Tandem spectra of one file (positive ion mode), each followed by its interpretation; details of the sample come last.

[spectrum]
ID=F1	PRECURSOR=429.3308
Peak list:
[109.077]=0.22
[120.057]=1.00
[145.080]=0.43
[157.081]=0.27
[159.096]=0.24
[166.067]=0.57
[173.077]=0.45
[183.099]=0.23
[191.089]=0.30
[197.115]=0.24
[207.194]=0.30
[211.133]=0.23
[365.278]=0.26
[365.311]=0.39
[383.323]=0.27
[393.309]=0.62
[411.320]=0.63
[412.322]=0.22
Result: Losses from the precursor: H2O to 411.320, 2 H2O to 393.309, CH2O2 to 383.323. Fragments with one fitting formula: 109.077 C6H9N2+. RT = 6.0 min

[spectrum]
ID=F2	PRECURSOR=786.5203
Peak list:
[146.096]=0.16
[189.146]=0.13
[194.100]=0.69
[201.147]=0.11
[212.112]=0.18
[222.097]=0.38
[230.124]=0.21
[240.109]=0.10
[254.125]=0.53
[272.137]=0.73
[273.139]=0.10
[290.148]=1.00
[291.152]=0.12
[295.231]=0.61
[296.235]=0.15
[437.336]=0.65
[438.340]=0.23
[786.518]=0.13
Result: Fragments with one fitting formula: 146.096 C10H12N+. RT = 6.0 min

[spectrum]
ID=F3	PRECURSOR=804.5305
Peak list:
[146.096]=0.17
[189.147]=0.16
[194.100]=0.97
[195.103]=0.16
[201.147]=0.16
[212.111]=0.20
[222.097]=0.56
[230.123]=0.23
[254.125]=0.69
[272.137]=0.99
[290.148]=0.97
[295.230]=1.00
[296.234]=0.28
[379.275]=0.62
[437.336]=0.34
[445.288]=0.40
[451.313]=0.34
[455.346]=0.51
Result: Fragments with one fitting formula: 146.096 C10H12N+. RT = 6.0 min

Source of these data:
Organism listed for the study: Several mushrooms species
Acquired on: impact HD
Study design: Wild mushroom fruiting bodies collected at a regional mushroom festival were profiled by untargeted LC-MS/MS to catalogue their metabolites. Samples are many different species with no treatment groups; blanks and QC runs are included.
Extract: methanol
Setting: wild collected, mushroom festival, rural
Material: mushroom fruiting body tissue
Dataset: Mount Pisgah Mushrooms 2019 Samples
Repository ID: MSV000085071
